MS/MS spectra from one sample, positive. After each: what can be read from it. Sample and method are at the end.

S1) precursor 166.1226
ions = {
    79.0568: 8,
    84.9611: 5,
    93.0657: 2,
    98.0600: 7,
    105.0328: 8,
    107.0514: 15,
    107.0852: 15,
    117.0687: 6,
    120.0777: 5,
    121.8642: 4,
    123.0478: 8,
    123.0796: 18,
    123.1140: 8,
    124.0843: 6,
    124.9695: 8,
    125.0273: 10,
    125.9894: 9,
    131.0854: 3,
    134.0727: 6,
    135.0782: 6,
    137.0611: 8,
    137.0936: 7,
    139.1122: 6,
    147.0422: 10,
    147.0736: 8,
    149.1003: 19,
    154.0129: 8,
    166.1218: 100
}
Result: Composition C10H16NO+; not identified further. Eluted at 3.0 min.

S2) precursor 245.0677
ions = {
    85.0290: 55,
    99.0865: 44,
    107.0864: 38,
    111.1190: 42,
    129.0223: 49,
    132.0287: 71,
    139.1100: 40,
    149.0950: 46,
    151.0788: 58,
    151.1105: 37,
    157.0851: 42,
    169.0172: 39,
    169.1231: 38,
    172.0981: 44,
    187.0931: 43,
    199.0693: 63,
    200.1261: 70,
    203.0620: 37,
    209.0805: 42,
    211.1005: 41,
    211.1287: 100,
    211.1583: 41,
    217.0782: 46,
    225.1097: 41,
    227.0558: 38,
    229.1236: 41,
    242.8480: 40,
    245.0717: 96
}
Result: Neutral losses: H2O to 227.0558. Low-mass fragments fit 107.0864 C8H11+, 85.0290 C4H5O2+. Eluted at 1.8 min.

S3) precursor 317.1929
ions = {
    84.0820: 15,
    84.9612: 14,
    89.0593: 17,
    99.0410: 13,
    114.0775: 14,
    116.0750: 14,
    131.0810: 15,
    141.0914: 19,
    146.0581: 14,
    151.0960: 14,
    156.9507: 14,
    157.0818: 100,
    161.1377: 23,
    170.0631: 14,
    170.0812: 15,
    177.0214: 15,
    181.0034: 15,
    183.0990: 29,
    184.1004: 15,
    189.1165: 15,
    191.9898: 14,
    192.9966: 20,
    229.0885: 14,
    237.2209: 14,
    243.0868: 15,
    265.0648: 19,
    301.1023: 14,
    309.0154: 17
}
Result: Low-mass fragments fit 131.0810 C5H11N2O2+, 89.0593 C4H9O2+. Possible markers: 89.0593 (polyethylene glycol unit). Eluted at 1.7 min.

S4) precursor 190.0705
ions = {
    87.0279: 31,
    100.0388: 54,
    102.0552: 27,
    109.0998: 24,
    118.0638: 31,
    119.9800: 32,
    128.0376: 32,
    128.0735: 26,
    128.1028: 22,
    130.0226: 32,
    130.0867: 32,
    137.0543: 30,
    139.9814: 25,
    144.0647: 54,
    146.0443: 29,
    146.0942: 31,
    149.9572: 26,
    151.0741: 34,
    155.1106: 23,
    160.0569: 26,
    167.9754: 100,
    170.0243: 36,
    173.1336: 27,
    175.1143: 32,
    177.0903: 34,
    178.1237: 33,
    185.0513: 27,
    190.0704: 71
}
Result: Neutral losses: CH2O2 to 144.0647. Low-mass fragments fit 130.0867 C6H12NO2+, 102.0552 C4H8NO2+, 100.0388 C4H6NO2+. Eluted at 1.1 min.

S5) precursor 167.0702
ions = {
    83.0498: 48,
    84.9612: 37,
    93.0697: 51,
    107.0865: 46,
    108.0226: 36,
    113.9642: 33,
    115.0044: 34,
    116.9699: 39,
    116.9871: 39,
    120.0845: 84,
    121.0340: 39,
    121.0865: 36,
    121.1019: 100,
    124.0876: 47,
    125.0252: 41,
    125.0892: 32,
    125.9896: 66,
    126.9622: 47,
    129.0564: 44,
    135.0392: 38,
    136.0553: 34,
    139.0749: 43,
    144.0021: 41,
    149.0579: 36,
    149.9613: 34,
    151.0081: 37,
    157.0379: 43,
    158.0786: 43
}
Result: Ion formula probably C9H11O3+. Some main peaks are unassigned, so the spectrum may be mixed. Eluted at 1.3 min.

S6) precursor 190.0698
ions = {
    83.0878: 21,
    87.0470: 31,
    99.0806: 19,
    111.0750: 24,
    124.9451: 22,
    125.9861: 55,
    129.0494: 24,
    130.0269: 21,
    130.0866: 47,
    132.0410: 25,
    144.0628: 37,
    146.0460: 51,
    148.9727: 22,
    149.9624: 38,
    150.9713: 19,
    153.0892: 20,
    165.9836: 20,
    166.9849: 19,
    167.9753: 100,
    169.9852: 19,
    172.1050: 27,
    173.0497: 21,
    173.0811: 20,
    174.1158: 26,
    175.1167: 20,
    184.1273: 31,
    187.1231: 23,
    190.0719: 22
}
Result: Low-mass fragments fit 130.0866 C6H12NO2+. Eluted at 2.0 min.

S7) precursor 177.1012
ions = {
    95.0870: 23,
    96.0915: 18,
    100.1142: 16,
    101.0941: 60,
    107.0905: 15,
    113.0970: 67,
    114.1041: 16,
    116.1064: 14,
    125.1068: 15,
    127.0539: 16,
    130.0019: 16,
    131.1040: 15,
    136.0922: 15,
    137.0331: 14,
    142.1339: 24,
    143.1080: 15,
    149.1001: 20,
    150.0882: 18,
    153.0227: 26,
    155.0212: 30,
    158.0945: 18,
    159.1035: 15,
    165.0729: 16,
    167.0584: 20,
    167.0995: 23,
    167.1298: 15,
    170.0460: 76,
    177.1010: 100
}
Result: Low-mass fragments fit 125.1068 C7H13N2+, 113.0970 C7H13O+. Eluted at 3.0 min.

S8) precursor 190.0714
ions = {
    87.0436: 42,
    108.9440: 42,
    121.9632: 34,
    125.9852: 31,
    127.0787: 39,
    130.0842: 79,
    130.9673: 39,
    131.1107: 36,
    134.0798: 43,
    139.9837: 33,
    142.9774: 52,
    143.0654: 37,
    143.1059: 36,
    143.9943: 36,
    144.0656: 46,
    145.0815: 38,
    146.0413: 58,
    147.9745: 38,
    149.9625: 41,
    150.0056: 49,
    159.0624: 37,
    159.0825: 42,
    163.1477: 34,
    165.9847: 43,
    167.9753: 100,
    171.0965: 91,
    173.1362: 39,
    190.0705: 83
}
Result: Ion formula probably C7H12NO5+. Some main peaks are unassigned, so the spectrum may be mixed. Eluted at 1.7 min.

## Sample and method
Organism or sample type: Homo sapiens
Instrument: maXis
Preparation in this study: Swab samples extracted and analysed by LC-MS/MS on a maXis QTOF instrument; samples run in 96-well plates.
Run details: material: skin of right hand
Project: Amazon skin and environmental samples
Keywords: Amazon, skin, environment
